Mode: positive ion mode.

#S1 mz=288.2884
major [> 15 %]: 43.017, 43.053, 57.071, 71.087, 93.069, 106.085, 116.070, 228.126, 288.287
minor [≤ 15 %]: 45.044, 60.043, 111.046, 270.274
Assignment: Fragments with one fitting formula: 106.085 C4H12NO2+, 60.043 C2H6NO+, 57.071 C4H9+, 43.017 C2H3O+. Elutes at 64.1 min.

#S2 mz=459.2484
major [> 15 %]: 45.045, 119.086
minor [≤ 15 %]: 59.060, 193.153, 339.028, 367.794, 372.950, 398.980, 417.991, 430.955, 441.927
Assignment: Fragments with one fitting formula: 119.086 C9H11+, 59.060 C2H7N2+. Formula candidates: C25H35N2O6+, score 0.10. Elutes at 64.1 min.

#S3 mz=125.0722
major [> 15 %]: 41.039 [C3H5+ (C3H4N2O lost)], 42.034 [C2H4N+ (C4H5NO lost)], 43.018 [C2H3O+ (C4H6N2 lost)], 45.034 [C2H5O+ (C4H4N2 lost)], 84.044 [C4H6NO+ (C2H3N lost)], 84.055
minor [≤ 15 %]: 43.029, 56.048, 69.950, 84.081
Assignment: Tentative composition C6H9N2O+. Elutes at 64.1 min.

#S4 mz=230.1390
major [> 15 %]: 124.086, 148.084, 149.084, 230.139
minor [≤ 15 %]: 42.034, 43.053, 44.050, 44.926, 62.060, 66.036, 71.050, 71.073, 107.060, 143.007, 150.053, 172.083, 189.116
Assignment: Tentative composition C12H16N5+. This spectrum alone may not be enough to confirm it. Elutes at 64.2 min.

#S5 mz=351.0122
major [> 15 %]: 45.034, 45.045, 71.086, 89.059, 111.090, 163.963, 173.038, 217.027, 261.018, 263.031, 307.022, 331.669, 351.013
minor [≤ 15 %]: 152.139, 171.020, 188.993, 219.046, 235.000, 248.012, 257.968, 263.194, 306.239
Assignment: Precursor loses CO2 to 307.022. Fragments with one fitting formula: 89.059 C4H9O2+, 71.086 C5H11+, 45.034 C2H5O+. Elutes at 64.3 min.

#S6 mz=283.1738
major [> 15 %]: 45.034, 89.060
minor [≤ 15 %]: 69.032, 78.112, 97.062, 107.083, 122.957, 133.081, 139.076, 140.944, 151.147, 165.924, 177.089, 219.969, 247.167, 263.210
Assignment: Fragments with one fitting formula: 139.076 C8H11O2+, 89.060 C4H9O2+, 45.034 C2H5O+. Formula candidates: C12H27O7+, score 0.39. Elutes at 64.3 min.

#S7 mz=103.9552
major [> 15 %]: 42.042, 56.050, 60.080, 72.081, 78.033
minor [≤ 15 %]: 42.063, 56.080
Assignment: Unknown. Elutes at 64.3 min.

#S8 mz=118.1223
major [> 15 %]: 44.050 [C2H6N+ (C4H10O lost)], 58.066 [C3H8N+ (C3H8O lost)], 59.073
minor [≤ 15 %]: 45.034 [C2H5O+ (C4H11N lost)], 72.081 [C4H10N+ (C2H6O lost)], 74.097, 100.114, 118.122 [precursor]
Assignment: [M+H]+ of C6H15NO, probably N,N-Diethylethanolamine, CCN(CC)CCO. Likely class: Organonitrogen compounds. Elutes at 64.4 min.
Candidates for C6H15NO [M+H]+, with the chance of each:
- N,N-Diethylethanolamine, CCN(CC)CCO 0.80
- other 0.20

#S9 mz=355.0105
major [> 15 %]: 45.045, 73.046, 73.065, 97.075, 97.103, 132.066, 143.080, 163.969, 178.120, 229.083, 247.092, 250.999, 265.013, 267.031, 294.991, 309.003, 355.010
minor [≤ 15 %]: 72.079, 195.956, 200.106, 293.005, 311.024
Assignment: Tentative composition C15H10ClF2N2O2S+. Elutes at 64.4 min.

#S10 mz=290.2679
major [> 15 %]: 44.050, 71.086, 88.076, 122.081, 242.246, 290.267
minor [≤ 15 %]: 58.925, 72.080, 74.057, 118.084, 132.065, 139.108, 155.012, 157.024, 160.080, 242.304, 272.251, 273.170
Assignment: Tentative composition C16H36NO3+. This scan alone may not settle the call. Elutes at 64.5 min.

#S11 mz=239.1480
major [> 15 %]: 45.034 [C2H5O+], 89.059 [C4H9O2+]
minor [≤ 15 %]: 57.034, 89.110, 97.924, 111.040, 127.072, 133.084
Assignment: Tentatively pentaethylene glycol, OCCOCCOCCOCCOCCO (C10H22O6, [M+H]+). Likely class: Organooxygen compounds. Elutes at 64.6 min.
Candidates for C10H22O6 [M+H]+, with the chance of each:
- pentaethylene glycol, OCCOCCOCCOCCOCCO 0.65
- other 0.35

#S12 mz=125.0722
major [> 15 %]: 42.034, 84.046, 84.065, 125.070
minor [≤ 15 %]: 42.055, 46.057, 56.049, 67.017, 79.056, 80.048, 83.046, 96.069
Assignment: Fragments with one fitting formula: 56.049 C3H6N+, 42.034 C2H4N+. Elutes at 64.7 min.

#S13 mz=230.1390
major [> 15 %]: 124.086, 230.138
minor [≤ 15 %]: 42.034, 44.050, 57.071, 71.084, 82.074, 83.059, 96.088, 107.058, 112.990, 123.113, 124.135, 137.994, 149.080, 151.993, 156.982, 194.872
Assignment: Ion formula C12H16N5+; adduct and structure open. This scan alone may not settle the call. Elutes at 64.8 min.

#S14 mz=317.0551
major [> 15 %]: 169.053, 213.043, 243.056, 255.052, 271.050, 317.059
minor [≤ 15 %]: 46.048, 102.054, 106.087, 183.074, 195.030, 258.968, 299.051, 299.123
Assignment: Precursor loses CH2O2 to 271.050, C2H2O3 to 243.056. Fragments with one fitting formula: 106.087 C4H12NO2+, 102.054 C4H8NO2+. Formula candidates: C10H13N4O6S+, score 0.14. Elutes at 64.9 min.

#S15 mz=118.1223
major [> 15 %]: 58.065 [C3H8N+ (C3H8O lost)], 59.073
minor [≤ 15 %]: 44.050 [C2H6N+ (C4H10O lost)], 45.034 [C2H5O+ (C4H11N lost)], 46.066 [C2H8N+ (C4H8O lost)], 72.081 [C4H10N+ (C2H6O lost)], 74.096 [C4H12N+ (C2H4O lost)], 100.113 [C6H14N+ (H2O lost)], 118.121
Assignment: [M+H]+ of C6H15NO, probably N,N-Diethylethanolamine, CCN(CC)CCO. Likely class: Organonitrogen compounds. Elutes at 64.9 min.
Candidates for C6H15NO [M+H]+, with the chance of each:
- N,N-Diethylethanolamine, CCN(CC)CCO 0.80
- other 0.20

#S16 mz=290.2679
major [> 15 %]: 58.065 [C3H8N+], 84.080 [C5H10N+], 88.065, 98.974, 122.080 [C4H12NO3+], 217.987, 242.246 [C15H32NO+ (CH4O2 lost)], 290.266 [precursor]
minor [≤ 15 %]: 45.033 [C2H5O+], 56.050, 57.069, 88.095, 99.115, 111.981, 124.110, 167.872, 206.135, 216.983, 228.235, 248.067, 272.250, 273.262
Assignment: Likely formula C16H35NO3 ([M+H]+, ion C16H36NO3+). This scan alone may not settle the call. Elutes at 65.0 min.
Candidates, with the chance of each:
- hydroxyhexadecanoate, CCCCCCCCCCCCCCC(O)C(=O)O as [M+NH4]+ 0.08
- N,N-bis(2-hydroxyethyl)dodecan-1-amine oxide, CCCCCCCCCCCC[N+]([O-])(CCO)CCO as [M+H]+ 0.03
- other 0.89

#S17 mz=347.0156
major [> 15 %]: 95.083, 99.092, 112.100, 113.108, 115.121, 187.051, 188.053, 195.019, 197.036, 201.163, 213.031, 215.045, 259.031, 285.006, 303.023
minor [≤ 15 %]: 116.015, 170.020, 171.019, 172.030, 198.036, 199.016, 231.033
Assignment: Fragments with one fitting formula: 113.108 C6H13N2+, 99.092 C5H11N2+. Elutes at 65.1 min.

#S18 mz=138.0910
major [> 15 %]: 95.074, 121.088 [C8H11N+•], 138.091 [precursor]
minor [≤ 15 %]: 43.017, 65.037, 93.068, 95.058, 95.112, 110.094, 120.080 [C8H10N+ (H2O lost)]
Assignment: Likely formula C8H11NO ([M+H]+, ion C8H12NO+). Elutes at 65.1 min.
Candidates, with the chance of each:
- 2,4,6-Trimethylpyridine 1-oxide, Cc1cc(C)[n+]([O-])c(C)c1 as [M+H]+ 0.25
- 1-hydroxy-2,4,5-trimethylpyridin-1-ium, Cc1cc(C)[n+](O)cc1C as [M]+ 0.13
- 1-hydroxy-2,3,6-trimethylpyridin-1-ium, Cc1ccc(C)[n+](O)c1C as [M]+ 0.09
- 1-hydroxy-2,3,4-trimethylpyridin-1-ium, Cc1cc[n+](O)c(C)c1C as [M]+ 0.07
- 2,3,5-trimethyl-1-oxidopyridin-1-ium, Cc1cc(C)c(C)[n+]([O-])c1 as [M+H]+ 0.04
- other 0.42

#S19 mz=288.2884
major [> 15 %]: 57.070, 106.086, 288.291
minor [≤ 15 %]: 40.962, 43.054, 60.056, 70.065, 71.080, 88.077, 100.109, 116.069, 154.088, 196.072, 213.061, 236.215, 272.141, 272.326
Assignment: Formula candidates: C17H38NO2+, score 0.53. If C17H38NO2+: fragments: 106.086 C4H12NO2+, 70.065 C4H8N+, 57.070 C4H9+, 43.054 C3H7+. Elutes at 65.2 min.

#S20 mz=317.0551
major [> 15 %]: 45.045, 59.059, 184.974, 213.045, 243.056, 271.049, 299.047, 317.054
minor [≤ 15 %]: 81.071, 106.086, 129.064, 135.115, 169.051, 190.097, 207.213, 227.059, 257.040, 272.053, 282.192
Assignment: Precursor loses CH2O2 to 271.049, C2H2O3 to 243.056. Fragments with one fitting formula: 106.086 C4H12NO2+, 59.059 C2H7N2+. Formula candidates: C13H14N2NaO4S+, score 0.10. Elutes at 65.2 min.

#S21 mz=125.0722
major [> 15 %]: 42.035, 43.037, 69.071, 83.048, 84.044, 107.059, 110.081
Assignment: Fragments with one fitting formula: 84.044 C4H6NO+, 69.071 C5H9+. Elutes at 65.5 min.

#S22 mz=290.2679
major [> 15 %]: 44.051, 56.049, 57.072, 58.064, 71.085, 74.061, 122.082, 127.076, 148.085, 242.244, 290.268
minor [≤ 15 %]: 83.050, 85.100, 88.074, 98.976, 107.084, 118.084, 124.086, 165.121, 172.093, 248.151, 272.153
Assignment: Tentative composition C16H36NO3+. Elutes at 65.6 min.

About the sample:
Organism or sample type: Homo sapiens
MS platform: 6545 Q-TOF LC/MS
Project: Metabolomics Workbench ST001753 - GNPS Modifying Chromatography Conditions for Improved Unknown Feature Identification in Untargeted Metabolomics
